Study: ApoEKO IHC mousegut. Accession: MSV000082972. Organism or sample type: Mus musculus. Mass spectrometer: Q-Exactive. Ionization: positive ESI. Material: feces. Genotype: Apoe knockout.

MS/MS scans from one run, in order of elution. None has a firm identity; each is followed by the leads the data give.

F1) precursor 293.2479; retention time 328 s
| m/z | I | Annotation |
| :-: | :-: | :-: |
| 67.055 | 687 | C5H7+ |
| 69.070 | 110 | C5H9+ |
| 79.054 | 90 | C6H7+ |
| 81.070 | 980 | C6H9+ |
| 83.086 | 104 | C6H11+ |
| 93.070 | 161 | C7H9+ |
| 95.086 | 1000 | C7H11+ (C12H22O2 lost) |
| 96.089 | 76 |  |
| 107.086 | 123 | C8H11+ (C11H22O2 lost) |
| 109.102 | 468 | C8H13+ (C11H20O2 lost) |
| 121.102 | 159 | C9H13+ (C10H20O2 lost) |
| 123.117 | 257 | C9H15+ (C10H18O2 lost) |
| 131.086 | 101 | C10H11+ (C9H22O2 lost) |
| 133.102 | 76 | C10H13+ (C9H20O2 lost) |
| 135.117 | 125 | C10H15+ (C9H18O2 lost) |
| 137.133 | 138 | C10H17+ (C9H16O2 lost) |
| 145.102 | 75 | C11H13+ (C8H20O2 lost) |
| 147.117 | 78 | C11H15+ (C8H18O2 lost) |
| 149.133 | 85 | C11H17+ (C8H16O2 lost) |
| 159.117 | 97 | C12H15+ (C7H18O2 lost) |
| 173.133 | 105 |  |
| 293.248 | 100 | C19H33O2+ (precursor) |
-> Tentatively the lipid FA 18:3 methyl ester (C19H32O2, [M+H]+). Confidence 0.50.

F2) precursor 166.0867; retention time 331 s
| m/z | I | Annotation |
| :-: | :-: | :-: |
| 59.061 | 20 |  |
| 83.061 | 48 |  |
| 84.045 | 11 |  |
| 103.054 | 29 |  |
| 107.049 | 17 |  |
| 107.061 | 13 |  |
| 109.076 | 10 |  |
| 120.081 | 1000 | C8H10N+ phenylalanine immonium |
| 121.085 | 93 |  |
| 124.087 | 164 |  |
| 125.072 | 38 |  |
| 125.083 | 125 |  |
| 126.056 | 11 |  |
| 126.067 | 31 |  |
| 127.051 | 22 |  |
| 131.050 | 32 |  |
| 148.087 | 28 |  |
| 149.061 | 12 |  |
| 149.071 | 18 |  |
| 149.083 | 15 |  |
| 150.067 | 18 |  |
| 166.087 | 40 | C9H12NO2+ (precursor) |
-> [M+H]+ of C9H11NO2, probably Phenylalanine, NC(Cc1ccccc1)C(=O)O. Likely class: Carboxylic acids and derivatives. Confidence 0.90.
Ranked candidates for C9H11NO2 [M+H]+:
  Phenylalanine, NC(Cc1ccccc1)C(=O)O (90%)
  something else (10%)

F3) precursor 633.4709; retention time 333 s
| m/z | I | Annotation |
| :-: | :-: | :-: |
| 59.050 | 21 |  |
| 67.055 | 17 |  |
| 69.070 | 12 |  |
| 81.070 | 19 |  |
| 83.086 | 11 |  |
| 89.060 | 16 |  |
| 93.070 | 15 |  |
| 95.086 | 26 |  |
| 107.086 | 20 |  |
| 319.225 | 94 | C18H32NaO3+ |
| 320.228 | 24 |  |
| 335.220 | 32 |  |
| 337.236 | 1000 | C18H34NaO4+ |
| 338.239 | 184 |  |
| 339.242 | 13 |  |
| 633.472 | 212 | C36H66NaO7+ (precursor) |
-> Ion C36H66NaO7+, likely [M+Na]+ of C36H66O7; structure open. Confidence 0.71.
Ranked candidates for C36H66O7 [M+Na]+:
  CCCCCC=CCC(O)C(O)CCCCCCCC(=O)OC(CCCCCCCC(=O)O)C(O)CC=CCCCCC (in silico) (6%)
  CCCCCC=CCC(O)C(O)CCCCCCCC(=O)OC(CC=CCCCCC)C(O)CCCCCCCC(=O)O (in silico) (3%)
  CCCCCCC(O)CC=CCCCCCCC(O)C(=O)OC(CCCCCCC=CCC(O)CCCCCC)C(=O)O (in silico) (3%)
  something else (88%)

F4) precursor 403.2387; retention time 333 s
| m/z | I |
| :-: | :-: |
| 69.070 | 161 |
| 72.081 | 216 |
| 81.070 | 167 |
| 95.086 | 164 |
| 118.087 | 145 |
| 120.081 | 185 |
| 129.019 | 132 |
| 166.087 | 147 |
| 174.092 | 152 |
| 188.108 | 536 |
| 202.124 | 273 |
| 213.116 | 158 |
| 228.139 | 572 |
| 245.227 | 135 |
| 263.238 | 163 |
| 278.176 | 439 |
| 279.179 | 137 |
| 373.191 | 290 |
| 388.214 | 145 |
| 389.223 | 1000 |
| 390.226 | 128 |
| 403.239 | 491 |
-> Small ions: 129.019 C5H5O4+, 120.081 C8H10N+, 118.087 C5H12NO2+, 95.086 C7H11+, 81.070 C6H9+, 72.081 C4H10N+, 69.070 C5H9+. Commonly read as 120.081 (phenylalanine immonium), though other structures fit. Formula candidates: C26H31N2O2+ (score 0.49, explains 78%). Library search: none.

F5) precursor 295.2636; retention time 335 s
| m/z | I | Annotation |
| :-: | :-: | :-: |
| 55.055 | 410 | C4H7+ |
| 57.070 | 354 | C4H9+ |
| 67.055 | 473 | C5H7+ |
| 69.070 | 1000 | C5H9+ |
| 81.070 | 907 | C6H9+ |
| 83.086 | 872 | C6H11+ |
| 93.070 | 291 | C7H9+ |
| 95.086 | 875 | C7H11+ |
| 97.101 | 776 | C7H13+ (C12H22O2 lost) |
| 107.086 | 320 | C8H11+ (C11H24O2 lost) |
| 109.102 | 581 | C8H13+ (C11H22O2 lost) |
| 111.117 | 323 | C8H15+ (C11H20O2 lost) |
| 119.086 | 329 | C9H11+ (C10H24O2 lost) |
| 121.102 | 362 | C9H13+ (C10H22O2 lost) |
| 123.117 | 336 | C9H15+ (C10H20O2 lost) |
| 133.102 | 410 | C10H13+ (C9H22O2 lost) |
| 135.117 | 330 | C10H15+ (C9H20O2 lost) |
| 147.117 | 356 | C11H15+ (C8H20O2 lost) |
| 149.133 | 302 | C11H17+ (C8H18O2 lost) |
| 161.133 | 327 | C12H17+ (C7H18O2 lost) |
| 245.227 | 669 | C18H29+ (CH6O2 lost) |
| 263.237 | 556 | C18H31O+ (CH4O lost) |
-> Tentatively the lipid FA 18:1;O methyl ester (C19H36O3, [M+H-H2O]+). Confidence 0.66.

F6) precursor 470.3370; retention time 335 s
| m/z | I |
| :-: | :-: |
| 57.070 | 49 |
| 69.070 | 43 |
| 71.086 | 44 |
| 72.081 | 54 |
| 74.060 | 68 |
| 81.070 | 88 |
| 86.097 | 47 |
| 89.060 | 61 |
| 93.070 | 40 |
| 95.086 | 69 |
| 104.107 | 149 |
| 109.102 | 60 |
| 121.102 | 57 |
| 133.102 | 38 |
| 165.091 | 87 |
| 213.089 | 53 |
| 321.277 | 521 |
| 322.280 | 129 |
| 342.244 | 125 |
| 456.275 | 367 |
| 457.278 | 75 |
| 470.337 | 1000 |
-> Small ions: 133.102 C10H13+, 121.102 C9H13+, 109.102 C8H13+, 104.107 C5H14NO+, 95.086 C7H11+, 93.070 C7H9+, 89.060 C4H9O2+, 86.097 C5H12N+, 81.070 C6H9+, 74.060 C3H8NO+, 72.081 C4H10N+, 71.086 C5H11+, 69.070 C5H9+, 57.070 C4H9+. Commonly read as 104.107 (choline), though other structures fit. No confident formula. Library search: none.

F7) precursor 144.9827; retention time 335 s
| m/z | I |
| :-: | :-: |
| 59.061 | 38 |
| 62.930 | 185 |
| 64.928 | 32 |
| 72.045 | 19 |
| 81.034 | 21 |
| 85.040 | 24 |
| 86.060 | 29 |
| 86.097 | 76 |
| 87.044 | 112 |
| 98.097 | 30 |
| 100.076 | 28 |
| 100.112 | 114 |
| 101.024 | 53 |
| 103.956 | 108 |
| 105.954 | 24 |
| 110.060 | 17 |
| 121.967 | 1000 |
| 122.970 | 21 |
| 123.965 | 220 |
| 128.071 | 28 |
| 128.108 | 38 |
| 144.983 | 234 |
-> Reads as inorganic or metal-containing ion. Confidence 0.80.

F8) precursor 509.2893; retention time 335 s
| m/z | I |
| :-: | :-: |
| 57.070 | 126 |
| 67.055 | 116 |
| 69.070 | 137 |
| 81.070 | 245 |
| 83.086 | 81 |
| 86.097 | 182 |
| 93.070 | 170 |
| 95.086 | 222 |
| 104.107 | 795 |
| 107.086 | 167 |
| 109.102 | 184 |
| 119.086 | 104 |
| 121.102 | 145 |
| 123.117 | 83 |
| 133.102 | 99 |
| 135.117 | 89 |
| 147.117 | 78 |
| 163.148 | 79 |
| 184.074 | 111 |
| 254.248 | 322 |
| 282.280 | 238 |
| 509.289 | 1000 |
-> Small ions: 163.148 C12H19+, 147.117 C11H15+, 135.117 C10H15+, 133.102 C10H13+, 123.117 C9H15+, 121.102 C9H13+, 119.086 C9H11+, 109.102 C8H13+, 107.086 C8H11+, 104.107 C5H14NO+, 95.086 C7H11+, 93.070 C7H9+, 86.097 C5H12N+, 83.086 C6H11+, 81.070 C6H9+, 69.070 C5H9+, 67.055 C5H7+, 57.070 C4H9+. Commonly read as 104.107 (choline), though other structures fit. No confident formula. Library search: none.

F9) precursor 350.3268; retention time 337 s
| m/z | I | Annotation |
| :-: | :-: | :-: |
| 55.055 | 189 | C4H7+ |
| 57.070 | 310 | C4H9+ |
| 62.061 | 311 |  |
| 67.055 | 236 | C5H7+ |
| 69.070 | 182 | C5H9+ |
| 71.086 | 331 | C5H11+ |
| 80.050 | 235 |  |
| 81.070 | 310 | C6H9+ |
| 85.101 | 179 | C6H13+ |
| 89.060 | 1000 |  |
| 93.070 | 156 | C7H9+ |
| 94.065 | 218 |  |
| 95.086 | 258 | C7H11+ |
| 109.102 | 197 | C8H13+ |
| 110.060 | 625 |  |
| 133.086 | 239 |  |
| 151.097 | 709 | C6H15O4+ (C13H29N lost) |
| 180.139 | 574 |  |
| 234.149 | 188 |  |
| 252.160 | 162 |  |
| 334.238 | 162 |  |
| 334.311 | 385 |  |
-> Best ion formula, uncertain: C19H44NO4+. Confidence 0.73.

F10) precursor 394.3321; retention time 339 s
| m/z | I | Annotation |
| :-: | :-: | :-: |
| 57.034 | 106 | C3H5O+ |
| 57.070 | 120 | C4H9+ |
| 67.055 | 73 | C5H7+ |
| 69.070 | 139 | C5H9+ |
| 71.086 | 105 | C5H11+ |
| 81.070 | 123 | C6H9+ |
| 83.086 | 142 | C6H11+ |
| 85.101 | 63 | C6H13+ |
| 86.097 | 934 | C5H12N+ |
| 89.060 | 102 |  |
| 93.070 | 46 | C7H9+ |
| 95.086 | 128 | C7H11+ |
| 97.101 | 135 | C7H13+ |
| 100.076 | 44 | C5H10NO+ |
| 109.102 | 87 | C8H13+ |
| 111.117 | 55 | C8H15+ |
| 113.000 | 620 |  |
| 121.102 | 51 | C9H13+ |
| 123.117 | 45 | C9H15+ |
| 132.102 | 668 | C6H14NO2+ |
| 133.086 | 47 |  |
| 169.026 | 1000 |  |
-> Best ion formula, uncertain: C24H44NO3+. Likely class: Carboxylic acids and derivatives. Confidence 0.79.

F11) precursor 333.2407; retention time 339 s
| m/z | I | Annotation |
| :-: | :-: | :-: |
| 57.070 | 227 | C4H9+ |
| 58.066 | 320 |  |
| 67.055 | 203 | C5H7+ |
| 69.070 | 175 | C5H9+ |
| 71.086 | 154 | C5H11+ |
| 79.055 | 128 | C6H7+ |
| 81.070 | 299 | C6H9+ |
| 85.101 | 132 | C6H13+ |
| 89.060 | 313 |  |
| 91.054 | 688 | C7H7+ |
| 93.070 | 171 | C7H9+ |
| 95.086 | 252 | C7H11+ |
| 105.070 | 121 | C8H9+ |
| 107.086 | 194 | C8H11+ |
| 109.102 | 162 | C8H13+ |
| 119.086 | 213 | C9H11+ |
| 121.102 | 214 | C9H13+ |
| 145.102 | 114 | C11H13+ (C8H21NaO3 lost) |
| 240.269 | 303 |  |
| 277.144 | 121 |  |
| 292.264 | 116 |  |
| 333.241 | 1000 | C19H34NaO3+ (precursor) |
-> Tentatively the lipid FA 18:2;O methyl ester (C19H34O3, [M+Na]+). Another ion of the same compound would help confirm this. Confidence 0.59.

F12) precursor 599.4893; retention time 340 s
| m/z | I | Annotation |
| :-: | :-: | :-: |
| 67.055 | 306 | C5H7+ |
| 69.070 | 229 | C5H9+ |
| 81.070 | 638 | C6H9+ |
| 83.086 | 198 | C6H11+ |
| 95.086 | 648 | C7H11+ |
| 97.101 | 221 | C7H13+ |
| 107.086 | 145 | C8H11+ |
| 109.102 | 402 | C8H13+ |
| 121.102 | 272 | C9H13+ |
| 123.117 | 245 | C9H15+ |
| 133.102 | 150 | C10H13+ |
| 135.117 | 261 | C10H15+ |
| 137.133 | 149 | C10H17+ |
| 147.117 | 174 | C11H15+ |
| 161.133 | 187 | C12H17+ |
| 217.195 | 254 | C16H25+ |
| 235.206 | 240 | C16H27O+ |
| 261.222 | 266 | C18H29O+ |
| 279.232 | 1000 | C18H31O2+ |
| 280.236 | 220 |  |
| 285.243 | 140 | C17H33O3+ |
| 297.243 | 445 | C18H33O3+ |
-> Best ion formula, uncertain: C35H67O7+.

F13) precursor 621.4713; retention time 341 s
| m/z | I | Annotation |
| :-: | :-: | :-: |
| 57.034 | 63 | C3H5O+ |
| 59.050 | 242 | C3H7O+ |
| 67.055 | 37 | C5H7+ |
| 69.070 | 61 | C5H9+ |
| 81.070 | 87 | C6H9+ |
| 83.086 | 51 | C6H11+ |
| 93.070 | 49 | C7H9+ |
| 95.086 | 101 | C7H11+ |
| 97.101 | 37 | C7H13+ |
| 109.101 | 38 | C8H13+ |
| 115.076 | 40 | C6H11O2+ |
| 117.091 | 45 | C6H13O2+ |
| 119.086 | 42 | C9H11+ |
| 236.238 | 37 |  |
| 254.285 | 43 |  |
| 264.269 | 161 |  |
| 268.300 | 165 |  |
| 282.280 | 43 |  |
| 307.225 | 112 | C17H32NaO3+ |
| 337.235 | 750 | C18H34NaO4+ |
| 338.239 | 174 |  |
| 621.471 | 1000 | C35H66NaO7+ (precursor) |
-> Best ion formula, uncertain: C35H66NaO7+.

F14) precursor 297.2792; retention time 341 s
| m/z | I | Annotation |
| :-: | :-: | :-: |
| 55.055 | 308 | C4H7+ |
| 57.070 | 738 | C4H9+ |
| 67.055 | 365 | C5H7+ |
| 69.070 | 1000 | C5H9+ |
| 71.086 | 617 | C5H11+ |
| 81.070 | 877 | C6H9+ |
| 83.086 | 833 | C6H11+ |
| 85.101 | 287 | C6H13+ |
| 93.070 | 365 | C7H9+ |
| 95.086 | 873 | C7H11+ |
| 97.065 | 311 | C6H9O+ |
| 97.101 | 789 | C7H13+ |
| 107.086 | 486 | C8H11+ (C11H26O2 lost) |
| 109.102 | 469 | C8H13+ (C11H24O2 lost) |
| 111.117 | 370 | C8H15+ (C11H22O2 lost) |
| 121.102 | 740 | C9H13+ (C10H24O2 lost) |
| 123.117 | 277 | C9H15+ (C10H22O2 lost) |
| 135.117 | 831 | C10H15+ (C9H22O2 lost) |
| 149.133 | 588 | C11H17+ (C8H20O2 lost) |
| 163.148 | 307 | C12H19+ (C7H18O2 lost) |
| 247.242 | 868 | C18H31+ (CH6O2 lost) |
| 265.253 | 511 | C18H33O+ (CH4O lost) |
-> Tentatively the lipid FA 18:1 methyl ester (C19H36O2, [M+H]+). Confidence 0.65.

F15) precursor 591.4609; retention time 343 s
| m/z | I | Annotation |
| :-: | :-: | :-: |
| 59.050 | 134 | C3H7O+ |
| 67.055 | 225 | C5H7+ |
| 69.070 | 145 | C5H9+ |
| 81.070 | 379 | C6H9+ |
| 93.070 | 188 | C7H9+ |
| 95.086 | 329 | C7H11+ |
| 107.086 | 141 | C8H11+ |
| 109.102 | 201 | C8H13+ |
| 121.102 | 136 | C9H13+ |
| 123.117 | 124 | C9H15+ |
| 135.117 | 141 | C10H15+ |
| 180.103 | 202 |  |
| 293.209 | 296 | C16H30NaO3+ |
| 301.155 | 254 |  |
| 309.327 | 276 |  |
| 310.311 | 949 |  |
| 321.241 | 211 | C18H34NaO3+ |
| 327.337 | 242 |  |
| 343.165 | 139 |  |
| 344.172 | 137 |  |
| 533.258 | 190 |  |
| 591.461 | 1000 | C34H64NaO6+ (precursor) |
-> Ion C34H64NaO6+, likely [M+Na]+ of C34H64O6; structure open. Another ion of the same compound would help confirm this. Confidence 0.79.

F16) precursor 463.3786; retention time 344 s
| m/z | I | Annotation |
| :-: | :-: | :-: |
| 55.055 | 34 |  |
| 57.070 | 59 | C4H9+ |
| 69.070 | 155 | C5H9+ |
| 81.070 | 71 | C6H9+ |
| 83.086 | 103 | C6H11+ |
| 95.086 | 73 | C7H11+ |
| 97.101 | 61 | C7H13+ |
| 109.102 | 66 | C8H13+ |
| 111.117 | 41 | C8H15+ |
| 149.097 | 59 | C10H13O+ |
| 153.055 | 50 | C8H9O3+ |
| 163.112 | 54 | C11H15O+ |
| 164.084 | 163 | C10H12O2+• |
| 165.091 | 1000 | C10H13O2+ |
| 166.095 | 98 |  |
| 177.092 | 56 | C11H13O2+ |
| 191.107 | 62 | C12H15O2+ |
| 203.107 | 49 | C13H15O2+ |
| 205.123 | 130 | C13H17O2+ |
| 427.357 | 86 | C29H47O2+ (2 H2O lost) |
| 428.365 | 249 | C29H48O2+• |
| 446.376 | 73 |  |
-> Tentatively Cc1c(C)c2c(c(C)c1O)CCC(C)(CCCC(C)CCCC(C)(O)CCCC(C)(C)O)O2 or a related isomer (C29H50O4, [M+H]+). Confidence 0.51.
Ranked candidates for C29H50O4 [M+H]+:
  Cc1c(C)c2c(c(C)c1O)CCC(C)(CCCC(C)CCCC(C)(O)CCCC(C)(C)O)O2 (15%)
  Cc1c(C)c2c(c(C)c1O)CCC(C)(CCCC(C)CC(O)CC(C)CCCC(C)(C)O)O2 (5%)
  something else (80%)

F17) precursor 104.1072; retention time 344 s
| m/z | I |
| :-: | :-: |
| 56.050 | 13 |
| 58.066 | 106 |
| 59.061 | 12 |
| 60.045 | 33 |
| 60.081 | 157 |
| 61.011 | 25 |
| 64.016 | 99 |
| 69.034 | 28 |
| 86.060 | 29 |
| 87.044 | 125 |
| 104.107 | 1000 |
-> Tentatively Choline, C[N+](C)(C)CCO (C5H14NO, [M]+).

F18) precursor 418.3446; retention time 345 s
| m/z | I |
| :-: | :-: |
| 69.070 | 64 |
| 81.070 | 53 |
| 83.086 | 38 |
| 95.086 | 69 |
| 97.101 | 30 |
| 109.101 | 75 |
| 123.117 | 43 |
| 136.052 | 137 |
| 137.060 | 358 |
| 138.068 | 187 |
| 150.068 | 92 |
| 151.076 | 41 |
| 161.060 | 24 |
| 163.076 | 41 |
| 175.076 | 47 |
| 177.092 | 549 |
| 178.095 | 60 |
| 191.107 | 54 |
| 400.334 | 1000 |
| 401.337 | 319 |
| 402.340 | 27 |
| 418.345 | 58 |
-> Mass differences fit H2O to 400.334. Formula candidates: C25H44N3O2+ (score 0.59, explains 86%); C24H49ClNO2+ (score 0.08, explains 86%). If right, neutral C25H43N3O2, [M+H]+. Assuming C25H44N3O2+: main product ions: 400.334 C25H42N3O+, 191.107 C12H15O2+, 177.092 C11H13O2+, 175.076 C11H11O2+, 163.076 C10H11O2+, 151.076 C9H11O2+, 137.060 C8H9O2+, 123.117 C9H15+, 109.101 C8H13+, 95.086 C7H11+, 81.070 C6H9+, 69.070 C5H9+. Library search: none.

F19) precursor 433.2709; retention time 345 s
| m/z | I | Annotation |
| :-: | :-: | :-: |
| 67.055 | 115 | C5H7+ |
| 69.070 | 85 | C5H9+ |
| 79.055 | 53 | C6H7+ |
| 81.070 | 186 | C6H9+ |
| 83.086 | 77 | C6H11+ |
| 93.070 | 85 | C7H9+ |
| 95.086 | 210 | C7H11+ |
| 97.101 | 54 | C7H13+ |
| 107.086 | 81 | C8H11+ |
| 109.102 | 129 | C8H13+ |
| 113.000 | 1000 | CH6O4P+ |
| 121.102 | 248 | C9H13+ |
| 123.117 | 49 | C9H15+ |
| 135.117 | 165 | C10H15+ |
| 149.133 | 53 | C11H17+ |
| 152.047 | 48 |  |
| 153.055 | 167 | C8H9O3+ |
| 169.026 | 648 | C4H10O5P+ |
| 187.037 | 156 | C4H12O6P+ |
| 247.242 | 98 | C18H31+ (C4H11O6P lost) |
| 389.223 | 38 |  |
| 416.329 | 57 |  |
-> Ion C22H42O6P+, likely [M+H]+ of C22H41O6P; structure open. Confidence 0.85.
Ranked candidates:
  CCCCCCCCC=CCCCCCCCC(=O)OCC1COP(=O)(OC)O1 as [M+H]+ (26%)
  CCCCCC=CCC=CCCCCCCC=COCC(O)COP(=O)(O)OC as [M+H]+ (in silico) (9%)
  CCCCCCCCC=CCCCCCCCC(=O)OCC(O)COP(=O)(O)OC as [M+H-H2O]+ (3%)
  something else (62%)

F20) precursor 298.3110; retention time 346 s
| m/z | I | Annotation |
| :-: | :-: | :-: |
| 55.055 | 31 | C4H7+ |
| 57.070 | 101 | C4H9+ |
| 62.061 | 189 | C2H8NO+ |
| 67.055 | 41 | C5H7+ |
| 69.070 | 69 | C5H9+ |
| 71.086 | 72 | C5H11+ |
| 81.070 | 115 | C6H9+ |
| 83.086 | 62 | C6H11+ |
| 85.101 | 42 | C6H13+ |
| 95.086 | 95 | C7H11+ |
| 96.089 | 34 |  |
| 97.101 | 60 | C7H13+ |
| 107.086 | 32 | C8H11+ (C11H29NO lost) |
| 109.101 | 65 | C8H13+ (C11H27NO lost) |
| 116.071 | 39 |  |
| 121.102 | 38 | C9H13+ (C10H27NO lost) |
| 135.117 | 33 | C10H15+ (C9H25NO lost) |
| 136.062 | 42 |  |
| 228.232 | 136 | C14H30NO+ (C5H10 lost) |
| 253.195 | 31 |  |
| 282.280 | 47 | C18H36NO+ (CH4 lost) |
| 298.311 | 1000 | C19H40NO+ (precursor) |
-> Best ion formula, uncertain: C19H40NO+. Confidence 0.90.

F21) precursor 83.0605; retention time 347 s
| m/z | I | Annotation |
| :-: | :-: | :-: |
| 54.388 | 65 |  |
| 56.050 | 659 | C3H6N+ (HCN lost) |
| 64.461 | 73 |  |
| 75.348 | 86 |  |
| 77.085 | 66 |  |
| 83.061 | 1000 | C4H7N2+ (precursor) |
-> Ion C4H7N2+, likely [M+H]+ of C4H6N2; structure open. Likely class: Azoles. This scan alone may not settle the call. Confidence 0.90.
Ranked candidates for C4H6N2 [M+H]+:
  Fomepizole, Cc1cn[nH]c1 (47%)
  4-methylimidazole, Cc1cnc[nH]1 (5%)
  N-methylpyrazole, Cn1cccn1 (3%)
  something else (45%)

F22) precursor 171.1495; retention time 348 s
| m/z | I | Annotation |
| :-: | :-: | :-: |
| 55.055 | 44 | C4H7+ (C5H12N2O lost) |
| 70.065 | 12 |  |
| 72.045 | 598 | C3H6NO+ (C6H13N lost) |
| 72.081 | 24 |  |
| 72.938 | 19 |  |
| 73.048 | 22 |  |
| 83.086 | 149 | C6H11+ (C3H8N2O lost) |
| 84.045 | 164 | C4H6NO+ (C5H13N lost) |
| 84.081 | 44 | C5H10N+ (C4H9NO lost) |
| 86.097 | 489 | C5H12N+ (C4H7NO lost) |
| 89.071 | 851 | C3H9N2O+ (C6H10 lost) |
| 90.075 | 21 |  |
| 100.112 | 19 |  |
| 111.092 | 21 |  |
| 112.076 | 41 | C6H10NO+ (C3H9N lost) |
| 130.050 | 173 |  |
| 130.062 | 85 |  |
| 130.087 | 79 |  |
| 132.102 | 131 |  |
| 149.941 | 24 |  |
| 154.087 | 20 |  |
| 171.150 | 1000 | C9H19N2O+ (precursor) |
-> Ion C9H19N2O+, likely [M+H]+ of C9H18N2O; structure open. Confidence 0.89.
Ranked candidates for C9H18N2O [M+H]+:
  3-Cyclohexyl-1,1-dimethylurea, CN(C)C(=O)NC1CCCCC1 (45%)
  something else (55%)
